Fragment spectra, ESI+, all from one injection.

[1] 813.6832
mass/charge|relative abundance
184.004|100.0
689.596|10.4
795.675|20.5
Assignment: Composition C47H94N2O6P+; not identified further. This scan alone may not settle the call. Retention 1384 s.

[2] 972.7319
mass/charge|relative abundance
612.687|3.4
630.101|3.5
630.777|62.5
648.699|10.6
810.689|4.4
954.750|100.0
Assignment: Best ion formula, uncertain: C54H102NO13+. This scan alone may not settle the call. Much of the strong signal is not assigned to this ion. Retention 1382 s.

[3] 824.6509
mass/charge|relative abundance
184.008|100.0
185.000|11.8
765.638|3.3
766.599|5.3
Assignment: Best ion formula, uncertain: C48H91NO7P+. This scan alone may not settle the call. Retention 1382 s.

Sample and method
MS platform: LTQ Velos ETD
Sample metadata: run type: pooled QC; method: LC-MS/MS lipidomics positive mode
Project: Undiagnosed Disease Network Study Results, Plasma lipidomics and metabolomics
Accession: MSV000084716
